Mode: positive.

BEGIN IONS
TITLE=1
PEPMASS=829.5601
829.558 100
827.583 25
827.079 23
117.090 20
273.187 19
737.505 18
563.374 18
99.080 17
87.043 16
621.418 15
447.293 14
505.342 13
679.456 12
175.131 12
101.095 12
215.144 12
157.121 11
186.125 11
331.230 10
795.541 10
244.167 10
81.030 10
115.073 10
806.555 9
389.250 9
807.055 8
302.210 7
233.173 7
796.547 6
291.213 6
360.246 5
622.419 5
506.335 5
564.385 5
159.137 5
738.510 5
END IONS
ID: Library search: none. No formula scored well. Low-mass fragments fit 159.137 C9H19O2+, 157.121 C9H17O2+, 117.090 C6H13O2+, 101.095 C6H13O+, 99.080 C6H11O+, 87.043 C4H7O2+. RT = 9.0 min

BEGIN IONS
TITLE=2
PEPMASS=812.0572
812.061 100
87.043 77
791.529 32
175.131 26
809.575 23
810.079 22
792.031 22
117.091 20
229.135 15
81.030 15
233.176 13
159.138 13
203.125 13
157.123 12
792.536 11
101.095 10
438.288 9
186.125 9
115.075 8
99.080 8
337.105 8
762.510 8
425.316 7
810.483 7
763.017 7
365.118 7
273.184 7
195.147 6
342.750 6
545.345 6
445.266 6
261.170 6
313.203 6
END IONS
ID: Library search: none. No formula scored well. Low-mass fragments fit 117.091 C6H13O2+, 115.075 C6H11O2+, 99.080 C6H11O+, 87.043 C4H7O2+. RT = 9.0 min

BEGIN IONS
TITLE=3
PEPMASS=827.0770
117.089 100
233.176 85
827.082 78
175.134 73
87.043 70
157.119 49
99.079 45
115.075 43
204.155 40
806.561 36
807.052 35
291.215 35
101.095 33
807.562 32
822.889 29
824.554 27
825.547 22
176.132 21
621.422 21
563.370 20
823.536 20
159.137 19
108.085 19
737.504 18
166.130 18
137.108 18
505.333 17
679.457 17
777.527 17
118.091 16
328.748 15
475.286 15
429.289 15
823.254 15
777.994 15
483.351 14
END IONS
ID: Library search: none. No formula scored well. Low-mass fragments fit 159.137 C9H19O2+, 115.075 C6H11O2+. RT = 9.0 min

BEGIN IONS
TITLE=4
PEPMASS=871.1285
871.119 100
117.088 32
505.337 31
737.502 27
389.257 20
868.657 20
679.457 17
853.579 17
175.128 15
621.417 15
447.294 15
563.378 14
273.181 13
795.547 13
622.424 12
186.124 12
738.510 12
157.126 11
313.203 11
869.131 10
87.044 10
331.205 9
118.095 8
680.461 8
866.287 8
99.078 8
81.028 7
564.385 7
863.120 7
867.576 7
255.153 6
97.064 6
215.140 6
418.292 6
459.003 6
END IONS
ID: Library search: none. No formula scored well. Low-mass fragments fit 97.064 C6H9O+, 87.044 C4H7O2+. RT = 9.1 min

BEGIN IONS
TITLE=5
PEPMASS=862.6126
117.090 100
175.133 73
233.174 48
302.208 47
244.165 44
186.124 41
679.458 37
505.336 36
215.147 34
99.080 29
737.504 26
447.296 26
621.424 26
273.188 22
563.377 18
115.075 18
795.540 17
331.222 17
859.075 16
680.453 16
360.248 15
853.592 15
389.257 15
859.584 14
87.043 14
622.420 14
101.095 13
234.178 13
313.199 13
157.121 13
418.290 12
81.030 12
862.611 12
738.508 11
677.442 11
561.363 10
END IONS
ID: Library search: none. No formula scored well. Low-mass fragments fit 157.121 C9H17O2+, 117.090 C6H13O2+, 115.075 C6H11O2+, 99.080 C6H11O+, 87.043 C4H7O2+. RT = 9.1 min

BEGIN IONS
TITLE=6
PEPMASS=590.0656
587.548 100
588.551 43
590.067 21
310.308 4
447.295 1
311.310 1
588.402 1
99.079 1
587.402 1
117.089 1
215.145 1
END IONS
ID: Reads as inorganic or metal-containing ion. RT = 9.1 min

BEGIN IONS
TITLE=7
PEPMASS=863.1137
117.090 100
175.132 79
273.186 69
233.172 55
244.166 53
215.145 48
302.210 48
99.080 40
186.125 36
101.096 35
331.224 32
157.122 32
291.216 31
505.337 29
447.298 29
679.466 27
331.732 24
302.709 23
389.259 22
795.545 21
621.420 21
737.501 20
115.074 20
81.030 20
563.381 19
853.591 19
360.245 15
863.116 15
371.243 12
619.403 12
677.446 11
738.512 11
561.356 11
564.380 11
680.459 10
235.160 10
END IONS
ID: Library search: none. No formula scored well. Low-mass fragments fit 157.122 C9H17O2+, 117.090 C6H13O2+, 101.096 C6H13O+, 99.080 C6H11O+. RT = 9.1 min

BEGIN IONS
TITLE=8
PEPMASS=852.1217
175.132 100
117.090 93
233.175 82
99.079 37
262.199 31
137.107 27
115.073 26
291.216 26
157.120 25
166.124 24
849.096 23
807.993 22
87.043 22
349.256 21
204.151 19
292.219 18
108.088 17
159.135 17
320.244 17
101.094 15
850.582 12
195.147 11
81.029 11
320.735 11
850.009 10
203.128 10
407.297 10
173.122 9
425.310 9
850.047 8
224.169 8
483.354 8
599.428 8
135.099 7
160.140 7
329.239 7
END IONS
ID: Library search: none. No formula scored well. Low-mass fragments fit 137.107 C8H13N2+, 117.090 C6H13O2+. RT = 9.1 min

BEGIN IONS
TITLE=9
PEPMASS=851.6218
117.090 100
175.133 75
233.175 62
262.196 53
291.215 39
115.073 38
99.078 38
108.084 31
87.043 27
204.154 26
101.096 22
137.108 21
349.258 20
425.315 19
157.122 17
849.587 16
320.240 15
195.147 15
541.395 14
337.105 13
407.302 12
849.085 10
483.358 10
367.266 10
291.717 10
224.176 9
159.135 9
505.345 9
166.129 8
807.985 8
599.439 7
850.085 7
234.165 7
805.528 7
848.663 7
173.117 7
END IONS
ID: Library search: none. No formula scored well. Low-mass fragments fit 157.122 C9H17O2+, 117.090 C6H13O2+, 101.096 C6H13O+, 87.043 C4H7O2+. RT = 9.1 min

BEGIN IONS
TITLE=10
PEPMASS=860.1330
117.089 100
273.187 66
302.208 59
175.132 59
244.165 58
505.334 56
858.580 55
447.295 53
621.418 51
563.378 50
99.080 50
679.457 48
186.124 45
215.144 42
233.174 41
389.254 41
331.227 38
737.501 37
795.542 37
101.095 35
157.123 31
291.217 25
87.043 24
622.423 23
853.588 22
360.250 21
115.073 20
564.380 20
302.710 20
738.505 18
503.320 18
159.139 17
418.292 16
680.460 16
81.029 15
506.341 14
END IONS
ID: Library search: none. No formula scored well. Low-mass fragments fit 99.080 C6H11O+, 87.043 C4H7O2+. RT = 9.1 min

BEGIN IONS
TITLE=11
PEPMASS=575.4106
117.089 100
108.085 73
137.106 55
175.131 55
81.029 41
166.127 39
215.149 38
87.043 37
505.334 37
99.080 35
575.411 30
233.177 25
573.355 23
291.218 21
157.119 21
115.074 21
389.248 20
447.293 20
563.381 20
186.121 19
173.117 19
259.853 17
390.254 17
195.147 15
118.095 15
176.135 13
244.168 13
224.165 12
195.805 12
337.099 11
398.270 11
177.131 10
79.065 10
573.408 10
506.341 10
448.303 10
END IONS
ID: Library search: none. No formula scored well. Low-mass fragments fit 173.117 C9H17O3+, 137.106 C8H13N2+, 99.080 C6H11O+, 87.043 C4H7O2+. RT = 9.1 min

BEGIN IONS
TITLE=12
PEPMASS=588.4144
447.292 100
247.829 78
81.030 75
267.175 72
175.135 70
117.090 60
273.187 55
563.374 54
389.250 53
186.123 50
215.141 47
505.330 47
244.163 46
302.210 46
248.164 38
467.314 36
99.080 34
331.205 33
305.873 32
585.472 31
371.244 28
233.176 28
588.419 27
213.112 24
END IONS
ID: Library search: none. No formula scored well. Low-mass fragments fit 117.090 C6H13O2+, 99.080 C6H11O+. RT = 9.2 min

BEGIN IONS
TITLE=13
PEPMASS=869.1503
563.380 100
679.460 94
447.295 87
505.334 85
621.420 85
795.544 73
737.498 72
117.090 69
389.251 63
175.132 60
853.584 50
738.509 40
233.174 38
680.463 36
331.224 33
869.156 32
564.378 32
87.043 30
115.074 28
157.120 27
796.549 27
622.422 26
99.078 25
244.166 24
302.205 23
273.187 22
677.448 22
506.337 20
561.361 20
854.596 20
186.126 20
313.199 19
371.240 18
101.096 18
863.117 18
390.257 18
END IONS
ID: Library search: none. No formula scored well. Low-mass fragments fit 117.090 C6H13O2+, 101.096 C6H13O+, 87.043 C4H7O2+. RT = 9.2 min

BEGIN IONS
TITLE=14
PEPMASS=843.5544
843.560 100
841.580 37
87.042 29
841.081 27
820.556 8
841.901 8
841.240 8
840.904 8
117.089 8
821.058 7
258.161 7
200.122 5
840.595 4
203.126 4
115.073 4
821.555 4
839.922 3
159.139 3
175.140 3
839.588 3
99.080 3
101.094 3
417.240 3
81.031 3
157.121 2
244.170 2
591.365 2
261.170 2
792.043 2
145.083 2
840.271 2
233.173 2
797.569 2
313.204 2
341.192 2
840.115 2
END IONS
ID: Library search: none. No formula scored well. Low-mass fragments fit 157.121 C9H17O2+, 99.080 C6H11O+. RT = 9.2 min

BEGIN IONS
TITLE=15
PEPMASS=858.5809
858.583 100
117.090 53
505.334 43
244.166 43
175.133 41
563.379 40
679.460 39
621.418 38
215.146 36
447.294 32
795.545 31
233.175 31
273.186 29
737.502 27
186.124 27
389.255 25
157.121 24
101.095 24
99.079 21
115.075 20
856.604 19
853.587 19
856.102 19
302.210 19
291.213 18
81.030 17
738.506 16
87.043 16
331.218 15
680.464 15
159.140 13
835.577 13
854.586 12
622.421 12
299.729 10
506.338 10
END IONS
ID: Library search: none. No formula scored well. Low-mass fragments fit 117.090 C6H13O2+, 115.075 C6H11O2+, 87.043 C4H7O2+. RT = 9.2 min

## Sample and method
Species: Homo sapiens
Mass spectrometer: maXis
Sample metadata: material: feces
Study: Danone fermentation study
